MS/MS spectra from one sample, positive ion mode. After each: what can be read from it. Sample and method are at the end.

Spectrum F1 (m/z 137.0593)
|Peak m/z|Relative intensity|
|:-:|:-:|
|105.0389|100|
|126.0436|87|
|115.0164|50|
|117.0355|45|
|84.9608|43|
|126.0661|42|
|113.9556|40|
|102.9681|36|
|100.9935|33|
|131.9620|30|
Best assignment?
Ion formula C8H9O2+; adduct and structure open. This scan alone may not settle the call. Some main peaks are unassigned, so the spectrum may be mixed. Eluted at 94 s.

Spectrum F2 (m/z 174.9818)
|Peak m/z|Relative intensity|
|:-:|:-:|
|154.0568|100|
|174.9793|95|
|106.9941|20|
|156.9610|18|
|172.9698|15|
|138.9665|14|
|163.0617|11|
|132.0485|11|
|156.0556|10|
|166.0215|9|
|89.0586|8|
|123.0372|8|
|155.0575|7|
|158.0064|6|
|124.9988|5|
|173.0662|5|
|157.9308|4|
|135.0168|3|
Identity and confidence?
Reads as inorganic or metal-containing ion. This scan alone may not settle the call. Eluted at 95 s.

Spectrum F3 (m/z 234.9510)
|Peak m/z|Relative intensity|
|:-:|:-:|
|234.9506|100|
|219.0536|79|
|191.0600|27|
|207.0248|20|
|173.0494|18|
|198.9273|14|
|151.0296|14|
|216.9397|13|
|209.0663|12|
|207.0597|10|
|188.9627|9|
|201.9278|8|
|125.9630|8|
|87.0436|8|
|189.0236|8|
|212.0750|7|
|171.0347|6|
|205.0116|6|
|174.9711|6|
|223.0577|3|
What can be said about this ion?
Neutral losses: H2O to 216.9397. No confident formula. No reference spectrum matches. Eluted at 96 s.

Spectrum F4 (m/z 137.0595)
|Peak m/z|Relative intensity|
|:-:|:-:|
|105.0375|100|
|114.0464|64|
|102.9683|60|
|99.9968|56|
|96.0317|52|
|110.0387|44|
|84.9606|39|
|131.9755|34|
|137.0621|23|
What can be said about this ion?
Ion formula C8H9O2+; adduct and structure open. Some main peaks are unassigned, so the spectrum may be mixed. Eluted at 96 s.

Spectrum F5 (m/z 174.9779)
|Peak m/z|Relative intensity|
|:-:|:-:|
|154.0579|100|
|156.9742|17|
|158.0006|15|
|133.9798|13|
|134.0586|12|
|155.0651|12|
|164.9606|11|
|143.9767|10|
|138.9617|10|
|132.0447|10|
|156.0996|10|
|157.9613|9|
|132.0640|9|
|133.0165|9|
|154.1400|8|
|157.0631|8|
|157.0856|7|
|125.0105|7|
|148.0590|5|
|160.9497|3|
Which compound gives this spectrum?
Reads as inorganic or metal-containing ion. This scan alone may not settle the call. Eluted at 96 s.

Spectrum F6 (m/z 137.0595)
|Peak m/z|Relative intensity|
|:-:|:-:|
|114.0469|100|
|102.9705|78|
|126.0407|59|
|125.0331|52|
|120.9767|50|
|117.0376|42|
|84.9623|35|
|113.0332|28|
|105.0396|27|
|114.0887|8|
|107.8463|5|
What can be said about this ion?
Ion formula C8H9O2+; adduct and structure open. This scan alone may not settle the call. Some main peaks are unassigned, so the spectrum may be mixed. Eluted at 97 s.

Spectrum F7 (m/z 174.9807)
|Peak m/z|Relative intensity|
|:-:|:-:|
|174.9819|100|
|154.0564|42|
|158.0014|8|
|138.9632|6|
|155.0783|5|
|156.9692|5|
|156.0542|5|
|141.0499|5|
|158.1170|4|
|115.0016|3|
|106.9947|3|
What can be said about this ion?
Reads as inorganic or metal-containing ion. This scan alone may not settle the call. Eluted at 98 s.

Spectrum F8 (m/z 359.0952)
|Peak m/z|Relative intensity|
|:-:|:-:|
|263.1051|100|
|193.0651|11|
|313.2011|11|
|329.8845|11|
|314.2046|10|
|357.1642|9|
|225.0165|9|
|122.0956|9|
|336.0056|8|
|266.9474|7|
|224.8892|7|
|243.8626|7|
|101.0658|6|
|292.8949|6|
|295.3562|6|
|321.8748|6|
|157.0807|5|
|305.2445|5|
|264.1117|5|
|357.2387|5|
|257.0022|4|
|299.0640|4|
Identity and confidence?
Ranked ion formulas (unconfirmed): C14H19N2O7S+ 0.09. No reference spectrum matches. Eluted at 98 s.

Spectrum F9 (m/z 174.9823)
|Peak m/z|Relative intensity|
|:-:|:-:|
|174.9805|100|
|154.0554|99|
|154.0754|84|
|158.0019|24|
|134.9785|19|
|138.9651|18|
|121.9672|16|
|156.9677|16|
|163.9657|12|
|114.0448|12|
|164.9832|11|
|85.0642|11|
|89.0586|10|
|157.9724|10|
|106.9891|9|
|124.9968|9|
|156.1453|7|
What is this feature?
Reads as inorganic or metal-containing ion. This scan alone may not settle the call. Eluted at 99 s.

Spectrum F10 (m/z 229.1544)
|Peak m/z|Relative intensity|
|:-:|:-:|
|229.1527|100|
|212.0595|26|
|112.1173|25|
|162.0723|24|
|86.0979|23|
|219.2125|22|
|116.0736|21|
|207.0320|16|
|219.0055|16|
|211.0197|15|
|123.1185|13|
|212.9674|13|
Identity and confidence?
Ion formula C11H21N2O3+; adduct and structure open. This scan alone may not settle the call. Eluted at 99 s.

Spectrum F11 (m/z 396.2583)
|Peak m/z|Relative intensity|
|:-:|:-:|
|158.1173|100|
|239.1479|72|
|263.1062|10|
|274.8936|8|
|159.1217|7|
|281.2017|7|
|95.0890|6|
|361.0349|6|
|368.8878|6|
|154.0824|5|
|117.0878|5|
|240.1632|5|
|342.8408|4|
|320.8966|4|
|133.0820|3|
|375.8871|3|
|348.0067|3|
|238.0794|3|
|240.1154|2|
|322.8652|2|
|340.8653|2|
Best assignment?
Ranked ion formulas (unconfirmed): C22H38NO3S+ 0.20. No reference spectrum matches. Eluted at 101 s.

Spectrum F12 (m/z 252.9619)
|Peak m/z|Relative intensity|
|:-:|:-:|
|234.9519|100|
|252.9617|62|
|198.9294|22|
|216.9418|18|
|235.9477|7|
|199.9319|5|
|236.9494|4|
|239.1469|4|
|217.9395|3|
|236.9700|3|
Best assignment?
Reads as inorganic or metal-containing ion. Eluted at 102 s.

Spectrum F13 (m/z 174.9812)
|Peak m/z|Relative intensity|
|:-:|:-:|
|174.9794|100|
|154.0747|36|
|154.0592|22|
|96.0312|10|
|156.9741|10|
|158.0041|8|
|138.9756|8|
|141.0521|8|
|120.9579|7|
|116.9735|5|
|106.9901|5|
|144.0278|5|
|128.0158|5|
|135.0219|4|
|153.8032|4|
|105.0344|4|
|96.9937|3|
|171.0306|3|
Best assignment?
Reads as inorganic or metal-containing ion. This scan alone may not settle the call. Eluted at 102 s.

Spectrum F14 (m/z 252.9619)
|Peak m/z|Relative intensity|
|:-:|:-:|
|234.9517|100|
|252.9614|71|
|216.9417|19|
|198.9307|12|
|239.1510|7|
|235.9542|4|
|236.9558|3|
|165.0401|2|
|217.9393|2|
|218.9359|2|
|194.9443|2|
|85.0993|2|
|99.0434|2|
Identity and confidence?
Reads as inorganic or metal-containing ion. Eluted at 105 s.

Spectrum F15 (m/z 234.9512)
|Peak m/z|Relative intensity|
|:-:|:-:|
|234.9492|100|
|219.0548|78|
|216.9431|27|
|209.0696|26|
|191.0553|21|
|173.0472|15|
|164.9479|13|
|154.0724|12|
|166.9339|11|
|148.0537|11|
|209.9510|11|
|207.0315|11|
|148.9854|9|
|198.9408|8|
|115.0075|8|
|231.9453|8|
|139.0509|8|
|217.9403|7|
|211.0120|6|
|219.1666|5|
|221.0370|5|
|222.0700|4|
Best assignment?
Reads as inorganic or metal-containing ion. This scan alone may not settle the call. Eluted at 111 s.

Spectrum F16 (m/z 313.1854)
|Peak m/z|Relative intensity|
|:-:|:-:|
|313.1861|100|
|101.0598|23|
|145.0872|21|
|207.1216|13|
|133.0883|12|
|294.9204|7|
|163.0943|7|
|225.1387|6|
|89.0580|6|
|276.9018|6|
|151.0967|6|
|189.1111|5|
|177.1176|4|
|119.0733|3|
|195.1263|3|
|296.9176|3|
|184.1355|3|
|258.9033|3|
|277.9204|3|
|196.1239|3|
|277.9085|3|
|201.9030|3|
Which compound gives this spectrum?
Ion formula probably C13H29O8+. This scan alone may not settle the call. Eluted at 112 s.

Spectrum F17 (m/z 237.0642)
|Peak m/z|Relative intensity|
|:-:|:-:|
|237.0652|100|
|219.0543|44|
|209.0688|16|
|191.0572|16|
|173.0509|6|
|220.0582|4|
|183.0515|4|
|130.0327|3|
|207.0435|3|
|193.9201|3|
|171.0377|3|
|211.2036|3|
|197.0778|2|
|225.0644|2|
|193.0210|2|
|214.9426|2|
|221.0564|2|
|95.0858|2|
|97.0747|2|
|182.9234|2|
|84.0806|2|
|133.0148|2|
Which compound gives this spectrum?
Ion formula probably C14H9N2O2+. This scan alone may not settle the call. Eluted at 115 s.
Annotated peaks: 237.0652 precursor; 209.0688 C13H9N2O+ (loss of CO)

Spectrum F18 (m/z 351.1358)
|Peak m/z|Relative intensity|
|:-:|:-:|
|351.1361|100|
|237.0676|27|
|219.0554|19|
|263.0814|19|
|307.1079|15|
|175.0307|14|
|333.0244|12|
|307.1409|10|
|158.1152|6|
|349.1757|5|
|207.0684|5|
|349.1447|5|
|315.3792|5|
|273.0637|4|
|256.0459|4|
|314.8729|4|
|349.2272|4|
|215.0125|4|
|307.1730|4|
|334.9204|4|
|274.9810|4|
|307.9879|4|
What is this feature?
Ranked ion formulas (unconfirmed): C20H19N2O4+ 0.16. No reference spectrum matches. Eluted at 116 s.

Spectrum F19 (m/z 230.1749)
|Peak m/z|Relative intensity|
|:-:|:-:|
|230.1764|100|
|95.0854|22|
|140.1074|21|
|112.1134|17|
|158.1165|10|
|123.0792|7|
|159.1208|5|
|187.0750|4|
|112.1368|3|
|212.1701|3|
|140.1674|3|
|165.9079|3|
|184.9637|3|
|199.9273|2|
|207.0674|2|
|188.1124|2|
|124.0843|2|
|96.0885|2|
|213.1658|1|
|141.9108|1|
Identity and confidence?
Ion C12H24NO3+, likely [M+H]+ of C12H23NO3; structure open. Class: Carboxylic acids and derivatives. This scan alone may not settle the call. Eluted at 117 s.
Annotated peaks: 230.1764 precursor; 158.1165 C8H16NO2+ (loss of C4H8O); 140.1074 C8H14NO+ (loss of C4H10O2); 123.0792 C8H11O+ (loss of C4H13NO2); 112.1134 C7H14N+ (loss of C5H10O3); 95.0854 C7H11+ (loss of C5H13NO3)

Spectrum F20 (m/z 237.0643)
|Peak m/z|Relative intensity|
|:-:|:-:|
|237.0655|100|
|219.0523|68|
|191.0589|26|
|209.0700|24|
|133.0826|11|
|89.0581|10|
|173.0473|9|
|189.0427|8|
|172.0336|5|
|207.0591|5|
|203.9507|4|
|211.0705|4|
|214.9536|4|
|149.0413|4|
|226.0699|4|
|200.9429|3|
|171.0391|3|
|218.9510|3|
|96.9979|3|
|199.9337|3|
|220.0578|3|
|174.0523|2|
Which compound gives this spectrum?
Reads as metal adduct ion. Eluted at 117 s.

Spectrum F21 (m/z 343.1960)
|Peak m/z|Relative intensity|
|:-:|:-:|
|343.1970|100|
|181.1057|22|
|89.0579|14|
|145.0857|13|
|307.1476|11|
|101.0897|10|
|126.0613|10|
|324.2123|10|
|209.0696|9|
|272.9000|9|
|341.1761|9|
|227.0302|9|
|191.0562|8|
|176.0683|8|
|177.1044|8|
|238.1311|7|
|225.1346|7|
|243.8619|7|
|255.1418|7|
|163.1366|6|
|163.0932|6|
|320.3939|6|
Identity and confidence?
By mass alone: 89.0579 C4H9O2+. No confident formula. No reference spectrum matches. Eluted at 118 s.

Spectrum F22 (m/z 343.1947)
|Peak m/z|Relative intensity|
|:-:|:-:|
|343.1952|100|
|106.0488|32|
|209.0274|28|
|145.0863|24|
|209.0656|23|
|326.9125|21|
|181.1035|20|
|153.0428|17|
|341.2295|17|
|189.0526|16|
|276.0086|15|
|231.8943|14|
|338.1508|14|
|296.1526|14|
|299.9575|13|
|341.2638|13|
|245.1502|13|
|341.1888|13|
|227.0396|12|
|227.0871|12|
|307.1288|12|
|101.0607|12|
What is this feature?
By mass alone: 106.0488 C3H8NO3+. No confident formula. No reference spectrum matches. Eluted at 119 s.

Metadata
Species: Homo sapiens
Instrument: maXis
This injection: clinical group: healthy; method: C18 reverse phase, ESI positive, maXis; extract: ethanol-water 1:1; material: facial skin swab
Project: Shiseido skin samples
